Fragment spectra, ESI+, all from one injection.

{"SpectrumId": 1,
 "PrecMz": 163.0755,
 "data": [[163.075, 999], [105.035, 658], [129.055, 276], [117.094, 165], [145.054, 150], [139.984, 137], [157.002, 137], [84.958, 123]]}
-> Likely formula C10H10O2 ([M+H]+, ion C10H11O2+). Elutes at 74 s.

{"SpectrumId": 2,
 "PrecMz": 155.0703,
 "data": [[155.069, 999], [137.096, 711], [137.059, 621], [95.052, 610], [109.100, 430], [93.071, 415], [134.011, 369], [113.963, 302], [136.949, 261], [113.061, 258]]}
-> Likely formula C8H10O3 ([M+H]+, ion C8H11O3+). Elutes at 104 s.

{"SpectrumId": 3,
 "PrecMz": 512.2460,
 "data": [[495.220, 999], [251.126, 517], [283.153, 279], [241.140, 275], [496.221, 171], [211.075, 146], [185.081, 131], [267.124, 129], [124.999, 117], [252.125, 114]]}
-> Mass differences fit NH3 to 495.220. No formula scored well. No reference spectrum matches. Elutes at 143 s.

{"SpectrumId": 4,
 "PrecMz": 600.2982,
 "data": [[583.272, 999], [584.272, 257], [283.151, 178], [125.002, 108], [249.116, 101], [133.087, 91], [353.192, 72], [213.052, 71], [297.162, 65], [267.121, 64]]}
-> Mass differences fit NH3 to 583.272. No formula scored well. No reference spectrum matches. Elutes at 156 s.

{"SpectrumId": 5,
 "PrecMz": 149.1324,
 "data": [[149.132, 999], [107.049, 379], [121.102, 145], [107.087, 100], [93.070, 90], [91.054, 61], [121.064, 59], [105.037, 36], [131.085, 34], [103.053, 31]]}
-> Tentative composition C11H17+. Elutes at 159 s.

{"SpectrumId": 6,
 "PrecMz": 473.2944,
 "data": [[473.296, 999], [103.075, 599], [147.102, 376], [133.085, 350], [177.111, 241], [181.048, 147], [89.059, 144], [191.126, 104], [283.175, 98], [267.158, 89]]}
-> Tentative composition C21H45O11+. This ion alone may not settle the call. Estimated probability 0.84. Elutes at 184 s.
Peak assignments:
m/z 473.296 precursor
m/z 283.175 C12H27O7+
m/z 147.102 C7H15O3+
m/z 133.085 C6H13O3+
m/z 103.075 C5H11O2+
m/z 89.059 C4H9O2+

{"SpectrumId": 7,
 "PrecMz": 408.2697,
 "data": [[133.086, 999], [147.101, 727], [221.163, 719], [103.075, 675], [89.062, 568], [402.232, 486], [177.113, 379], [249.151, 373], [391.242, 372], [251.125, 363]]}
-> Ranked ion formulas (unconfirmed): C18H38N3O7+ 0.11. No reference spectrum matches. Elutes at 214 s.

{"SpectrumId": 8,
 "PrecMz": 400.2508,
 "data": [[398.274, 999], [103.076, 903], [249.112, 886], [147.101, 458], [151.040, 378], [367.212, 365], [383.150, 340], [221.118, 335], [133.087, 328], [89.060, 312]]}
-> By mass alone: 103.076 C5H11O2+, 89.060 C4H9O2+. No formula scored well. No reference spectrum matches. Elutes at 216 s.

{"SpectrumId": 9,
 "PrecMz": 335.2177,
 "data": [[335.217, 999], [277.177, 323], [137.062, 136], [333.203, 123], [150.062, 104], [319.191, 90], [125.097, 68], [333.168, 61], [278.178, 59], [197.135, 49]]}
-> By mass alone: 125.097 C8H13O+. No formula scored well. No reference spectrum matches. Elutes at 243 s.

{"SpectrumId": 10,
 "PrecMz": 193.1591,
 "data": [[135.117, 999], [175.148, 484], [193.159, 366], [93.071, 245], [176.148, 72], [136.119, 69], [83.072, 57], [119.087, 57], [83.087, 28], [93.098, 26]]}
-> Likely formula C13H20O ([M+H]+, ion C13H21O+). Estimated probability 0.76. Elutes at 292 s.
Peak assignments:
m/z 193.159 precursor
m/z 175.148 C13H19+
m/z 135.117 C10H15+
m/z 119.087 C9H11+
m/z 93.071 C7H9+
Chance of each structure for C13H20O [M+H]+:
1-(3-methyl-6-prop-1-en-2-ylcyclohex-2-en-1-yl)propan-2-one, C=C(C)C1CCC(C)=CC1CC(C)=O, p=0.08
CC(=O)CCC1=C(C)C=CCC1(C)C, p=0.08
something else, p=0.84

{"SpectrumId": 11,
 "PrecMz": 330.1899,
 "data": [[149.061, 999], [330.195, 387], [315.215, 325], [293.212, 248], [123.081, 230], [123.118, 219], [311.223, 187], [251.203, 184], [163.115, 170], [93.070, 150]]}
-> By mass alone: 123.118 C9H15+, 93.070 C7H9+. No formula scored well. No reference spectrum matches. Elutes at 306 s.

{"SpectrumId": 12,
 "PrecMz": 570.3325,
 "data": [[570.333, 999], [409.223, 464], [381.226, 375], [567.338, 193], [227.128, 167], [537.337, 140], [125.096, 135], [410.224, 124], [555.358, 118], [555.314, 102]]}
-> No formula scored well. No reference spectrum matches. Elutes at 317 s.

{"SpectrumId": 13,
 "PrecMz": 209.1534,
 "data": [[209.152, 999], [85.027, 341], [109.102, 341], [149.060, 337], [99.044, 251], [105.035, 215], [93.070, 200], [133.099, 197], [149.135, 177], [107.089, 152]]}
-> By mass alone: 109.102 C8H13+, 93.070 C7H9+. No formula scored well. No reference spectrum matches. Elutes at 320 s.

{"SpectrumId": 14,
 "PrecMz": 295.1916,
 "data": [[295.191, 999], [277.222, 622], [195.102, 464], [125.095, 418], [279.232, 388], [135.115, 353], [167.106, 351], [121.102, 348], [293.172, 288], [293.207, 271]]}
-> By mass alone: 121.102 C9H13+. No formula scored well. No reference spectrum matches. Elutes at 323 s.

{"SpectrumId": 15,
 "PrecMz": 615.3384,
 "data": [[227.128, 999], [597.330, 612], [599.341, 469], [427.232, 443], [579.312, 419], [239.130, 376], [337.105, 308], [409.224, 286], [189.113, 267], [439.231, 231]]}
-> Mass differences fit H2O to 597.330. Ranked ion formulas (unconfirmed): C32H47N4O8+ 0.20. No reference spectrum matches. Elutes at 334 s.

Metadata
Source given for the study: Homo sapiens
Acquired on: maXis
Preparation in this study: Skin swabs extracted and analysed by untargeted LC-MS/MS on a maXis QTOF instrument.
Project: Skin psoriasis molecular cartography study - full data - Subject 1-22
